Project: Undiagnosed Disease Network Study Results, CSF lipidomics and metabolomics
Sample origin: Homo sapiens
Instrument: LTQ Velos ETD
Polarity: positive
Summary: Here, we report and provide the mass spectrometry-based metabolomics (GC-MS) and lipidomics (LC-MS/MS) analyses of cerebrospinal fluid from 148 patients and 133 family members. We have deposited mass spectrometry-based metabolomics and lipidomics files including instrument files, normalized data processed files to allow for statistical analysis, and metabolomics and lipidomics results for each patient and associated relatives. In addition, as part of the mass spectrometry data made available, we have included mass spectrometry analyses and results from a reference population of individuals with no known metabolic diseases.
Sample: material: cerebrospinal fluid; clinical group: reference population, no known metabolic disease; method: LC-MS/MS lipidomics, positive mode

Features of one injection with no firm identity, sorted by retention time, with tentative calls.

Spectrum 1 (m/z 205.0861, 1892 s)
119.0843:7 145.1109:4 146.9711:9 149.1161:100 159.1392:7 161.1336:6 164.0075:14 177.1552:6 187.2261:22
Composition C12H13O3+; not identified further. This scan alone may not settle the call. Much of the strong signal is not assigned to this ion.

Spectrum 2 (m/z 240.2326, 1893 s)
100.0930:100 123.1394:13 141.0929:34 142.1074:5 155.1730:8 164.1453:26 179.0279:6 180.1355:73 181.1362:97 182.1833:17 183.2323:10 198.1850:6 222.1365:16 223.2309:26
Tentative composition C15H30NO+. This scan alone may not settle the call.

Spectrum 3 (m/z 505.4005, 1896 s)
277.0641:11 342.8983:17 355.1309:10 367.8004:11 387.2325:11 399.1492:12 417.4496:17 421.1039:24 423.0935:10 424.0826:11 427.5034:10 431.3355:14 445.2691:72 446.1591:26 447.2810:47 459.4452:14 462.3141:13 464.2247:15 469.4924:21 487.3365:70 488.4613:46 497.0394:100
Tentative composition C30H53N2O4+. This scan alone may not settle the call. Much of the strong signal is not assigned to this ion.

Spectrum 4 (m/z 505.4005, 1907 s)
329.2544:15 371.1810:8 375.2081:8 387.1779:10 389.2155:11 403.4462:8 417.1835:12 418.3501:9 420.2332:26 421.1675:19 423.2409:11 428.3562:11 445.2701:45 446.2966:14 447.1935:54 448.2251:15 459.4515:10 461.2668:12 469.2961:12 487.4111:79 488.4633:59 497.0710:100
Tentative composition C30H53N2O4+. This scan alone may not settle the call. Much of the strong signal is not assigned to this ion.

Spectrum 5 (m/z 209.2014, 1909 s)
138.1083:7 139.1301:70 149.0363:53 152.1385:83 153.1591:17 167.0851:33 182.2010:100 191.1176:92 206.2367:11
Tentative composition C13H25N2+. This scan alone may not settle the call.

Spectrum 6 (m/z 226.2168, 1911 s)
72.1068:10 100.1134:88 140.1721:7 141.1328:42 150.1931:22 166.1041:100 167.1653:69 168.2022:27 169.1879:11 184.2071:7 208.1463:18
Tentative composition C14H28NO+. This scan alone may not settle the call.

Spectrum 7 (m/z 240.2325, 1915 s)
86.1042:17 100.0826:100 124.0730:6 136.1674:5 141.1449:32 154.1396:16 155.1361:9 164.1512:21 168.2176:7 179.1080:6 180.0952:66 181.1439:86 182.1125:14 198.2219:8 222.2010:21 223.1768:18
Tentative composition C15H30NO+. This scan alone may not settle the call.

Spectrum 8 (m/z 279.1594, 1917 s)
149.0237:100[C8H5O3+ loss of C8H18O] 279.1558:7
C16H23O4+; most likely C16H22O4 as [M+H]+. No structure assigned. Likely class: Benzene and substituted derivatives. (p = 0.86).
Candidates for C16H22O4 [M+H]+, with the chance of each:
- Dibutyl phthalate, CCCCOC(=O)c1ccccc1C(=O)OCCCC: 0.30
- Octyl hydrogen phthalate, CCCCCCCCOC(=O)c1ccccc1C(=O)O: 0.06
- Diisobutyl phthalate, CC(C)COC(=O)c1ccccc1C(=O)OCC(C)C: 0.06
- not listed: 0.58

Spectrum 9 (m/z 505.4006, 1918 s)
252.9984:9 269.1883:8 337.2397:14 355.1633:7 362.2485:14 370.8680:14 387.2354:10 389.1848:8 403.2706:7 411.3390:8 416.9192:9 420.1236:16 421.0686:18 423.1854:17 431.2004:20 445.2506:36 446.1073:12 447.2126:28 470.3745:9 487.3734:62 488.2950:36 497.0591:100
Tentative composition C30H53N2O4+. This scan alone may not settle the call.

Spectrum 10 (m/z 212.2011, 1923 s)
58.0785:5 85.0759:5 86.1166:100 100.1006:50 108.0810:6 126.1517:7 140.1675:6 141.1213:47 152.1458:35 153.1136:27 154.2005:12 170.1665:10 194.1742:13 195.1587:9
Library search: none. Formula: undetermined.

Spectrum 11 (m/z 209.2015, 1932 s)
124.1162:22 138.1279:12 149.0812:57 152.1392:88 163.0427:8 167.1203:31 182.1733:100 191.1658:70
Tentative composition C13H25N2+. This scan alone may not settle the call.

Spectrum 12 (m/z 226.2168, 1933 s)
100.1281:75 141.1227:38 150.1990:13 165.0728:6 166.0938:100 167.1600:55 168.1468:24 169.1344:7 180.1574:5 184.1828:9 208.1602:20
Tentative composition C14H28NO+. This scan alone may not settle the call. Much of the strong signal is not assigned to this ion.

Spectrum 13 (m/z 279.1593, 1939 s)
149.0237:100[C8H5O3+ loss of C8H18O]
C16H23O4+; most likely C16H22O4 as [M+H]+. No structure assigned. (p = 0.86).
Candidates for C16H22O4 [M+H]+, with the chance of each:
- Dibutyl phthalate, CCCCOC(=O)c1ccccc1C(=O)OCCCC: 0.30
- Octyl hydrogen phthalate, CCCCCCCCOC(=O)c1ccccc1C(=O)O: 0.07
- Diisobutyl phthalate, CC(C)COC(=O)c1ccccc1C(=O)OCC(C)C: 0.07
- not listed: 0.56

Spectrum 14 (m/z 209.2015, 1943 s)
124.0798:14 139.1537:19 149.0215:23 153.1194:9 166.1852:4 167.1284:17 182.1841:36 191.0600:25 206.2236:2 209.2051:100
Tentative composition C13H25N2+. This scan alone may not settle the call.

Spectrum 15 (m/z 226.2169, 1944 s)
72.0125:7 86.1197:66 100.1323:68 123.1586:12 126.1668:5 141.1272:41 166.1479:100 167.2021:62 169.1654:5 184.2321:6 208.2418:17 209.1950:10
Tentative composition C14H28NO+. This scan alone may not settle the call.

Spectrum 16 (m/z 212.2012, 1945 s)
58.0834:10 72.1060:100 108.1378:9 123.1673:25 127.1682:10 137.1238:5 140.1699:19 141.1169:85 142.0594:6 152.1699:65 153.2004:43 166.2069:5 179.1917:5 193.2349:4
Tentative composition C13H26NO+. This scan alone may not settle the call.

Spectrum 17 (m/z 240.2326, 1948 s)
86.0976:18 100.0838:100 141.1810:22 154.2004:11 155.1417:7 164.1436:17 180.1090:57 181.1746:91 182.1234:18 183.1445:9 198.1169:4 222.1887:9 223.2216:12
Tentative composition C15H30NO+. This scan alone may not settle the call.

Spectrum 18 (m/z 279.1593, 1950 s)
149.0237:100[C8H5O3+ loss of C8H18O] 279.1552:6
C16H23O4+; most likely C16H22O4 as [M+H]+. No structure assigned. Likely class: Benzene and substituted derivatives. (p = 0.85).
Candidates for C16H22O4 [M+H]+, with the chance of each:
- Dibutyl phthalate, CCCCOC(=O)c1ccccc1C(=O)OCCCC: 0.32
- Octyl hydrogen phthalate, CCCCCCCCOC(=O)c1ccccc1C(=O)O: 0.07
- Diisobutyl phthalate, CC(C)COC(=O)c1ccccc1C(=O)OCC(C)C: 0.07
- not listed: 0.54

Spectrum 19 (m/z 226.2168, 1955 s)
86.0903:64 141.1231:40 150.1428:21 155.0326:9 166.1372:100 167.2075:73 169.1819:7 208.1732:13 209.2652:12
Tentative composition C14H28NO+. This scan alone may not settle the call.

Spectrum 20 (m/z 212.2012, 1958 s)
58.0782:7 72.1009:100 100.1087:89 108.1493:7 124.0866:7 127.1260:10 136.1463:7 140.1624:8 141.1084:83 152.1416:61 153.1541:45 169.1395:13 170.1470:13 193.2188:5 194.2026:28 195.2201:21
Tentative composition C13H26NO+. Much of the strong signal is not assigned to this ion.

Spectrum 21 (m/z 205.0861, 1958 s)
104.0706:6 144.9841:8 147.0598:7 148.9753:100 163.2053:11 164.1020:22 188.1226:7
Composition C12H13O3+; not identified further. This scan alone may not settle the call. Much of the strong signal is not assigned to this ion.

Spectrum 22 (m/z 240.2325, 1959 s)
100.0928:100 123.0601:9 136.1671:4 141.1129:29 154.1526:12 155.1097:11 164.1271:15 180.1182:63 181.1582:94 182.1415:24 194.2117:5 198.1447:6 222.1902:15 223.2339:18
Tentative composition C15H30NO+. This scan alone may not settle the call.
